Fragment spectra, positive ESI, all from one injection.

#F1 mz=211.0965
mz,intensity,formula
81.071,43,
84.961,32,
85.066,25,
88.077,23,
93.071,29,
95.051,100,
95.087,77,
99.046,109,
99.988,72,
105.034,699,C7H5O+ loss of C4H10O3
106.038,40,
109.066,38,
109.102,25,
117.999,98,
119.087,25,
125.061,22,
125.097,21,
133.102,36,
135.082,57,
135.118,29,
149.060,999,C9H9O2+ loss of C2H6O2
150.063,139,
151.041,35,
151.113,38,
153.092,32,
188.926,25,
188.971,42,
190.936,66,
192.105,26,
193.125,29,
193.932,38,
200.918,141,
206.982,25,
211.097,37,C11H15O4+ (precursor)
Result: Tentatively 2-(2-Hydroxyethoxy)ethyl benzoate, O=C(OCCOCCO)c1ccccc1 (C11H14O4, [M+H]+). Retention 538 s.
Ranked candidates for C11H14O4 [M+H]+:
2-(2-Hydroxyethoxy)ethyl benzoate, O=C(OCCOCCO)c1ccccc1: 0.55
other: 0.45

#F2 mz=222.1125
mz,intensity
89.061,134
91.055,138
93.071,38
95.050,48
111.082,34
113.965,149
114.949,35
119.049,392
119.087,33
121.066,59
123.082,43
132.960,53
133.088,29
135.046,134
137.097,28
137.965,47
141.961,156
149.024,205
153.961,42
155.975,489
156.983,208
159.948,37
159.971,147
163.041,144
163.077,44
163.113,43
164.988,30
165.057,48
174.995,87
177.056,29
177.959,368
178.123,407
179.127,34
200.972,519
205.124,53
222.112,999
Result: Ion formula probably C12H16NO3+. Much of the strong signal is not assigned to this ion. Retention 539 s.

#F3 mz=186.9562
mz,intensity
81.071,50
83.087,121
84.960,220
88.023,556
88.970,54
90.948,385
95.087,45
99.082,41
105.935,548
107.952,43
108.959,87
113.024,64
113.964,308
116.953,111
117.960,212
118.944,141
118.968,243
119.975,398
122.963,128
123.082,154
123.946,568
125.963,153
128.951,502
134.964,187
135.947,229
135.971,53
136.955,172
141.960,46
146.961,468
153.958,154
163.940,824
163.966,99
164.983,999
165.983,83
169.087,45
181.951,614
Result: Likely inorganic or metal-containing ion. Retention 526 s.

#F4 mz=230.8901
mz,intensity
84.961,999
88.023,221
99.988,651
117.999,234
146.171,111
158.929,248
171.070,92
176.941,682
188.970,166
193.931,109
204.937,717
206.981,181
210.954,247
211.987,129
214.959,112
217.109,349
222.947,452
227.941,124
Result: Likely inorganic or metal-containing ion. Retention 531 s.

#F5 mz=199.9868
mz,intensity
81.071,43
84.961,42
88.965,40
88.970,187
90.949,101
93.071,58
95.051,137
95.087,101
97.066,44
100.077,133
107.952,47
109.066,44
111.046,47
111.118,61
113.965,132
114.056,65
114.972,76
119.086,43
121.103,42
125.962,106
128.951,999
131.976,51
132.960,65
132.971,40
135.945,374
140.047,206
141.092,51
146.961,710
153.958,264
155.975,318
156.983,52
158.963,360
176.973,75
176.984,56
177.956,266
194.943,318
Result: Likely inorganic or metal-containing ion. Retention 538 s.

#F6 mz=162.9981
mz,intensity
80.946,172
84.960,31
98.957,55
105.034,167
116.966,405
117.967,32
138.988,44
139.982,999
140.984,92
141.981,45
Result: Likely inorganic or metal-containing ion. Retention 530 s.

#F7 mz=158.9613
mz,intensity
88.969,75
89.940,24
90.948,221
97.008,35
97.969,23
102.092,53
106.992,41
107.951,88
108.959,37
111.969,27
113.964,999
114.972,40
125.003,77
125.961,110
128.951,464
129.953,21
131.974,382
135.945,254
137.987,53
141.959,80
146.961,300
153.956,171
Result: Likely inorganic or metal-containing ion. Retention 539 s.

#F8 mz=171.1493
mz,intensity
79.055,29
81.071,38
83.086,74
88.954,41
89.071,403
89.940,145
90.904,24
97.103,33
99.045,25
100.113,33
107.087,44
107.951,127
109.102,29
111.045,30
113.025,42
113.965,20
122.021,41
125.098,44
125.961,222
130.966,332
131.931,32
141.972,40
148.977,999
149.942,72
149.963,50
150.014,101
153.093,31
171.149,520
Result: Ion formula probably C9H19N2O+. The call may need more than this one scan. Much of the strong signal is not assigned to this ion. Retention 532 s.

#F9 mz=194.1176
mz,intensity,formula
82.934,12,
89.060,81,
93.071,12,
107.050,26,
109.960,13,
113.965,12,
131.952,12,
133.088,23,
135.044,474,C8H7O2+ loss of C3H9N
135.082,10,
136.047,55,
141.970,30,
142.978,21,
149.964,14,
170.973,65,
172.953,23,
172.980,10,
188.927,18,
194.117,999,C11H16NO2+ (precursor)
Result: Ion formula probably C11H16NO2+. A better scan would help confirm this. Retention 528 s.

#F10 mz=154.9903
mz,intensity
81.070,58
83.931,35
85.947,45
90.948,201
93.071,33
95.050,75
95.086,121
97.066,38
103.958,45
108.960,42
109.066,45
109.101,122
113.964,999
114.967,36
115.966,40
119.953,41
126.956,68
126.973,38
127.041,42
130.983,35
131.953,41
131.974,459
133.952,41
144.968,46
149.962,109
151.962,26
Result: Likely inorganic or metal-containing ion. Retention 528 s.

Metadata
Organism listed for the study: Bike
Acquired on: Q Exactive
Study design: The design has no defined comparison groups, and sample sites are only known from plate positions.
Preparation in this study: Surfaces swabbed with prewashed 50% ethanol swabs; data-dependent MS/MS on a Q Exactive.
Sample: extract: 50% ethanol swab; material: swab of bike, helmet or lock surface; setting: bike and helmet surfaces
Data set: Wide MS Course Human Habitat Group 1
